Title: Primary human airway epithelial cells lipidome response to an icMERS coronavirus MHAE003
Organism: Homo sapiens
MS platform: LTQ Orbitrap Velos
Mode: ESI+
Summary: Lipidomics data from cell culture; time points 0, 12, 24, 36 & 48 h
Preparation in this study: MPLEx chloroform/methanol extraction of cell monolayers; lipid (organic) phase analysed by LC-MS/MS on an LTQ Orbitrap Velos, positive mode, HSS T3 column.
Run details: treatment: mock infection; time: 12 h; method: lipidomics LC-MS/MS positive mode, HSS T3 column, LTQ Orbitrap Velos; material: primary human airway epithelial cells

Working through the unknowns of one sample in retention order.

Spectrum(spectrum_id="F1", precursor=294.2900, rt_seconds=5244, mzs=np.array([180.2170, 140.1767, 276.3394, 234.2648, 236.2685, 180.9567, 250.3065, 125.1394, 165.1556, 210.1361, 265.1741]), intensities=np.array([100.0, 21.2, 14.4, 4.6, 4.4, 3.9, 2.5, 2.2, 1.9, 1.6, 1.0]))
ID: Composition C18H36N3+; not identified further. A better scan would help confirm this. Some main peaks are unassigned, so the spectrum may be mixed.

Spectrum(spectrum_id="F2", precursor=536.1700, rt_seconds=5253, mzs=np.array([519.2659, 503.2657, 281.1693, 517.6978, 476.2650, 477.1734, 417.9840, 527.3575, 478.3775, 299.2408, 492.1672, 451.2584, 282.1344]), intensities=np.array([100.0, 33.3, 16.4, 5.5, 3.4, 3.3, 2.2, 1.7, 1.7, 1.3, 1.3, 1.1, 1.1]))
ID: Likely siloxane background ion. A better scan would help confirm this. (p = 0.93)

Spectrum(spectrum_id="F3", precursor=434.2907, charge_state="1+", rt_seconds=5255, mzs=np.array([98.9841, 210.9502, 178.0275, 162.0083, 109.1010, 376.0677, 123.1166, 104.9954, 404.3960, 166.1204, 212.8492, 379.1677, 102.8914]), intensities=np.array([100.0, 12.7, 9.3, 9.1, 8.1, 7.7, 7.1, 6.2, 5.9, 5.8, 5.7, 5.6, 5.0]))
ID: Low-mass fragments fit 123.1166 C9H15+, 109.1010 C8H13+. No formula scored well. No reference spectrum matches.
